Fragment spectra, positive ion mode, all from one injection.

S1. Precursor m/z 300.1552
strong (>30%): 157.0971 [C7H13N2O2+] 185.0920 [C8H13N2O3+] 213.1232 [C10H17N2O3+] 129.1023 [C6H13N2O+] 254.9512
medium (5-30%): 102.0918 [C5H12NO+] 116.0722 [C5H10NO2+] 180.9040 300.1549 [C13H22N3O5+ (precursor)] 198.9883 186.1264 202.1105 172.9523 236.9410 201.1595 [C10H21N2O2+] 112.8960 258.9381 214.9662 123.1171 [C9H15+] 186.0971 136.0635 158.1006 132.1021 [C6H14NO2+] 139.0866 [C7H11N2O+] 256.9049 190.9635 240.9270 204.0210
Result: Tentatively Ser-Pro-Pro, NC(CO)C(=O)N1CCCC1C(=O)N1CCCC1C(=O)O or a related isomer (C13H21N3O5, [M+H]+). This scan alone may not settle the call. Estimated probability 0.54. Elutes at 0.4 min.
Ranked candidates for C13H21N3O5 [M+H]+: 0.54 Ser-Pro-Pro, NC(CO)C(=O)N1CCCC1C(=O)N1CCCC1C(=O)O; 0.46 not listed

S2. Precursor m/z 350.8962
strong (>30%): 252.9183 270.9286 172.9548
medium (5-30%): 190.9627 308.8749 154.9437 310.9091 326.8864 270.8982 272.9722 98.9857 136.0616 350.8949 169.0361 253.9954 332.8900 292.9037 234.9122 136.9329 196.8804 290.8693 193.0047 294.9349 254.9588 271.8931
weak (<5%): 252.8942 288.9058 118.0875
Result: Reads as inorganic or metal-containing ion. Estimated probability 0.80. Elutes at 0.4 min.

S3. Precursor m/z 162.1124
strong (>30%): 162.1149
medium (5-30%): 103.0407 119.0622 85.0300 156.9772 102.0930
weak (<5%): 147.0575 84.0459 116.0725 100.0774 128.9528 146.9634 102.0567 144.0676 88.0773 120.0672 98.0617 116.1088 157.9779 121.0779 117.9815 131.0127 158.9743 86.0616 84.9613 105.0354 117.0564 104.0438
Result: Candidate ion formulas, none certain: C7H16NO3+ (59% of fragment height). If right, neutral C7H15NO3, [M+H]+. Assuming C7H16NO3+: peaks explained: 116.1088 C6H14NO+, 116.0725 C5H10NO2+, 103.0407 C4H7O3+, 102.0930 C5H12NO+, 102.0567 C4H8NO2+, 100.0774 C5H10NO+, 98.0617 C5H8NO+, 88.0773 C4H10NO+, 85.0300 C4H5O2+, 84.0459 C4H6NO+. Elutes at 0.4 min.

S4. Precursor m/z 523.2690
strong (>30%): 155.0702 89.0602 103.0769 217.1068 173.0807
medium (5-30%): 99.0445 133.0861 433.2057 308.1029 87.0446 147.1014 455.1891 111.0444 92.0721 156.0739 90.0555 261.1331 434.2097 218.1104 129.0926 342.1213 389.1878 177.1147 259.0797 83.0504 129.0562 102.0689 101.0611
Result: Fragments with one fitting formula: 129.0926 C7H13O2+, 103.0769 C5H11O2+, 92.0721 C3H10NO2+, 90.0555 C3H8NO2+, 89.0602 C4H9O2+, 87.0446 C4H7O2+. Elutes at 4.3 min.

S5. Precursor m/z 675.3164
strong (>30%): 675.3198 [C30H52NaO15+ (precursor)]
medium (5-30%): 89.0603 [C4H9O2+] 103.0769 [C5H11O2+] 133.0859 155.0724 147.1038 87.0455 [C4H7O2+] 579.3476
weak (<5%): 149.0721 111.0451 [C6H7O2+] 217.1085 [C10H17O5+] 219.0779 173.0838 177.1136 [C8H17O4+] 193.0986 376.1349 225.0454 87.0930 342.1233 628.0351 360.0895 129.0927 [C7H13O2+] 269.7914 125.0978 [C8H13O+] 351.0781
Result: C30H52NaO15+; most likely C30H52O15 as [M+Na]+. No structure assigned. This ion alone may not settle the call. Estimated probability 0.79. Elutes at 4.7 min.

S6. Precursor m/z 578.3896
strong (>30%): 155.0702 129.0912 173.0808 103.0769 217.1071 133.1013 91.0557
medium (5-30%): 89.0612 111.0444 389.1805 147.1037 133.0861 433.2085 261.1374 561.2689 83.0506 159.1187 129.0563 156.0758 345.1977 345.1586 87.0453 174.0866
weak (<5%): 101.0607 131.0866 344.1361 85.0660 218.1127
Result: Fragments with one fitting formula: 103.0769 C5H11O2+, 89.0612 C4H9O2+, 87.0453 C4H7O2+, 83.0506 C5H7O+. Elutes at 5.1 min.

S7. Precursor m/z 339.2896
strong (>30%): 339.2890 [C21H39O3+ (precursor)] 95.0860 [C7H11+]
medium (5-30%): 103.0757 [C5H11O2+] 83.0861 [C6H11+] 89.0602 81.0705 [C6H9+] 97.1016 [C7H13+] 109.1015 [C8H13+] 121.1015 [C9H13+] 133.0860 135.1168 [C10H15+] 93.0704 [C7H9+] 107.0859 [C8H11+] 111.1185 [C8H15+] 147.1036 [C7H15O3+] 123.1170 [C9H15+] 149.1345 [C11H17+]
weak (<5%): 85.1018 [C6H13+] 79.0549 [C6H7+] 97.0654 [C6H9O+] 265.2529 [C18H33O+] 247.2417 [C18H31+] 163.1505 111.0820 [C7H11O+] 96.0905 137.1342 [C10H17+] 177.1146 85.0660 [C5H9O+]
Result: A weak lead: MG 18:1, C21H40O4, [M+H-H2O]+. Estimated probability 0.69. Elutes at 6.3 min.

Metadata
Organism or sample type: Homo sapiens
Instrument: Q Exactive
Study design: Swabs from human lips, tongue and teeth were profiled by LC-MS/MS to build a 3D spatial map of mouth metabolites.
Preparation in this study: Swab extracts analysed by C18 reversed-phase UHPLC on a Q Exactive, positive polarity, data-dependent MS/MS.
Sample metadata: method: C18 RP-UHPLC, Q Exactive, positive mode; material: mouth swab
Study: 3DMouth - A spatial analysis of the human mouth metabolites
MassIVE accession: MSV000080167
